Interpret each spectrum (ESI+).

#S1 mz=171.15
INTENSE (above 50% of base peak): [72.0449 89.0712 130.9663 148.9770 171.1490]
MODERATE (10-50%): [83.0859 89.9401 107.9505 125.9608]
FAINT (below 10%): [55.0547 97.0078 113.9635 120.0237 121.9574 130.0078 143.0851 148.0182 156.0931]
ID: Small ions: 89.0712 C3H9N2O+, 83.0859 C6H11+, 72.0449 C3H6NO+. No confident formula. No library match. RT = 268 s

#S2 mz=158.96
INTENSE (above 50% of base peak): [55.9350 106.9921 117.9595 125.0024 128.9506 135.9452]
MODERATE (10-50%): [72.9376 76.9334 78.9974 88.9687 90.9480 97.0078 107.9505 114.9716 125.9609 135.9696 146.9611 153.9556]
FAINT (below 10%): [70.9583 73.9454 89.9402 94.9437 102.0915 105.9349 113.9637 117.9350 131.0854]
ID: Reads as inorganic or metal-containing ion. Confidence 0.80. RT = 268 s

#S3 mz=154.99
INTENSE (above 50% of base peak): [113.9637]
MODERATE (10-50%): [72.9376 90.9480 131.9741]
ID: Reads as inorganic or metal-containing ion. Confidence 0.80. RT = 269 s

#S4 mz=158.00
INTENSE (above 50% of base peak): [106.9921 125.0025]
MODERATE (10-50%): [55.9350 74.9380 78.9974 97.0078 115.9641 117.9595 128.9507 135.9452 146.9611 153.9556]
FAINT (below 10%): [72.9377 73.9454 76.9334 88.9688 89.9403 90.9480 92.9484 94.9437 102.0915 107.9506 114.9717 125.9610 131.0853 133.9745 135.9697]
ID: Reads as inorganic or metal-containing ion. Confidence 0.80. RT = 270 s

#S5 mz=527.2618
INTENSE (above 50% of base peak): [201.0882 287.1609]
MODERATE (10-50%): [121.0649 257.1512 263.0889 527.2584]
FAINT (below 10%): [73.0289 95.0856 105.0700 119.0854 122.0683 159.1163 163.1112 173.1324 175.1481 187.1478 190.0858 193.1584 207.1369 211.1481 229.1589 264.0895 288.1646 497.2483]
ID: Small ions: 173.1324 C13H17+, 121.0649 C8H9O+, 119.0854 C9H11+. No confident formula. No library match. RT = 270 s

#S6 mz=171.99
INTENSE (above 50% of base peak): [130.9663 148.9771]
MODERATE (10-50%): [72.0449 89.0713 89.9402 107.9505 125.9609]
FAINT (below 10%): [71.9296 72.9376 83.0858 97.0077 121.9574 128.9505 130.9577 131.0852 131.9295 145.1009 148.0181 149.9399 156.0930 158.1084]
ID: Reads as inorganic or metal-containing ion. Confidence 0.80. RT = 271 s

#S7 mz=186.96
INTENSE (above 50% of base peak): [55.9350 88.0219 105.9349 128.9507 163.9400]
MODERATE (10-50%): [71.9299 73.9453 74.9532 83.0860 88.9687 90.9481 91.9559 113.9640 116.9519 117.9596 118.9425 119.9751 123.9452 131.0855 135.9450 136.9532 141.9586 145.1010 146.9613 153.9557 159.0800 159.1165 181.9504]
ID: Reads as inorganic or metal-containing ion. Confidence 0.80. RT = 271 s

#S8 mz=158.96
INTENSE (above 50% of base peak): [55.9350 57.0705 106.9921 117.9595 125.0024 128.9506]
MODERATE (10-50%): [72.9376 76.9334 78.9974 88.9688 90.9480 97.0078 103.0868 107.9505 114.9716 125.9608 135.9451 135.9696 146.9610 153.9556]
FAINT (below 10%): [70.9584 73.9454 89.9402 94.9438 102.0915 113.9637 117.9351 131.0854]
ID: Reads as inorganic or metal-containing ion. Confidence 0.80. RT = 272 s

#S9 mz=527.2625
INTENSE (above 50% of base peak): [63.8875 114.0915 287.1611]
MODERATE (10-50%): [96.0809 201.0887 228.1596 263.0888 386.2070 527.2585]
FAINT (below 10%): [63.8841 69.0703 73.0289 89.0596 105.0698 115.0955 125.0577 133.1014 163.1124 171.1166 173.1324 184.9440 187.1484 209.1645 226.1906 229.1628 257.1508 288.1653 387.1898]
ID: Small ions: 114.0915 C6H12NO+, 96.0809 C6H10N+, 69.0703 C5H9+. No confident formula. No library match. RT = 273 s

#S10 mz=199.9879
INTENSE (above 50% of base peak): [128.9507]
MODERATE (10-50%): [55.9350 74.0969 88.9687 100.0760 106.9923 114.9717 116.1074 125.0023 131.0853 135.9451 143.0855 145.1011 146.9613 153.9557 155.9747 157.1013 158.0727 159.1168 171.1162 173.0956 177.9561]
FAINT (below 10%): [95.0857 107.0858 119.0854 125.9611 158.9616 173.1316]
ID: Likely iron adduct ion: FeC5H8N2O3+. Confidence 0.96. RT = 274 s

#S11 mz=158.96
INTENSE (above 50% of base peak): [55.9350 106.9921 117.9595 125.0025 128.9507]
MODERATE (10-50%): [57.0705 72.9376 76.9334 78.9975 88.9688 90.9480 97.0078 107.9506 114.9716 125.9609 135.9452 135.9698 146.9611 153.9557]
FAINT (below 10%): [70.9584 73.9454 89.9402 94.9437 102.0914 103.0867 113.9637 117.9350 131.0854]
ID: Reads as inorganic or metal-containing ion. Confidence 0.80. RT = 275 s

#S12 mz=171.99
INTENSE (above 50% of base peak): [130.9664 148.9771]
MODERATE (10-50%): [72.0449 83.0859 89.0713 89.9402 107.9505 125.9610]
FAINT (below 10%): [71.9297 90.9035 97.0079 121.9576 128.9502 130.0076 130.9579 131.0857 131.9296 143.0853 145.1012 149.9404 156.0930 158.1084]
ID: Reads as inorganic or metal-containing ion. Confidence 0.80. RT = 275 s

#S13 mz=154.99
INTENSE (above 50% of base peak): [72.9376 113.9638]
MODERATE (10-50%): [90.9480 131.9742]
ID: Reads as inorganic or metal-containing ion. Confidence 0.80. RT = 276 s

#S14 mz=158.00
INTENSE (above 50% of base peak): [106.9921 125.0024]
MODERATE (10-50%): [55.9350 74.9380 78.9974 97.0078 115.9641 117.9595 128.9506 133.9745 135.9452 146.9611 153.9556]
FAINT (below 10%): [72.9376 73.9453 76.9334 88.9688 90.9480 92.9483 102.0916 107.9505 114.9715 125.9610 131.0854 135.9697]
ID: Reads as inorganic or metal-containing ion. Confidence 0.80. RT = 277 s

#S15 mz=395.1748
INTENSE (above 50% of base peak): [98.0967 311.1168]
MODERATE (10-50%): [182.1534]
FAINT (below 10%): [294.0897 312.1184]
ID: Small ions: 98.0967 C6H12N+. No confident formula. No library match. RT = 277 s

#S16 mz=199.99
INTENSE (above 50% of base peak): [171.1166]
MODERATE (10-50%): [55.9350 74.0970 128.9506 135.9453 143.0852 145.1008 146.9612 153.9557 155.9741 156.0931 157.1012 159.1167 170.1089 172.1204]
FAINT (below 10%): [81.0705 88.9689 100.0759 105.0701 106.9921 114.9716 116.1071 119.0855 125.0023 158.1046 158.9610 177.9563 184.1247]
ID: Likely iron adduct ion: FeC4H13O3Cl+. This scan alone may not settle the call. Confidence 0.92. RT = 278 s

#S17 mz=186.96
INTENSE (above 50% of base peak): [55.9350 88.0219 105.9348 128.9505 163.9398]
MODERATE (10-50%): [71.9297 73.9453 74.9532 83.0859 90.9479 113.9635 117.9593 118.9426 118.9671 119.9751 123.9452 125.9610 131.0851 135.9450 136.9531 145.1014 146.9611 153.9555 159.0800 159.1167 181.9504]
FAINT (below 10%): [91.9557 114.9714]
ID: Reads as inorganic or metal-containing ion. Confidence 0.80. RT = 278 s

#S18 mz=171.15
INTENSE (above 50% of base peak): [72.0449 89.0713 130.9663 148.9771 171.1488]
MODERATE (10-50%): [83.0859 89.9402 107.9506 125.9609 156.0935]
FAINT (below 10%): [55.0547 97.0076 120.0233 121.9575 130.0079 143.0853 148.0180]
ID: Small ions: 89.0713 C3H9N2O+, 83.0859 C6H11+, 72.0449 C3H6NO+, 55.0547 C4H7+. No confident formula. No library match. RT = 278 s

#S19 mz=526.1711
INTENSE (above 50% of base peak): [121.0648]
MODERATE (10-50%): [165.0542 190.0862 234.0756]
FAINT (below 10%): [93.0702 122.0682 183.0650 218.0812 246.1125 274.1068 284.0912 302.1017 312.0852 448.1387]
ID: Small ions: 121.0648 C8H9O+. No confident formula. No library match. RT = 278 s

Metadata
Organism or sample type: Euphorbiaceae
Instrument: Q-Exactive Plus
Preparation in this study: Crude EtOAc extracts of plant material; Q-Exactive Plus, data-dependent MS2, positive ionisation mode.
Extract: ethyl acetate
Setting: New Caledonia
Material: plant crude extract
Method: Q-Exactive Plus, ddMS2, positive mode
Study: New Caledonian Euphorbiaceae part1
MassIVE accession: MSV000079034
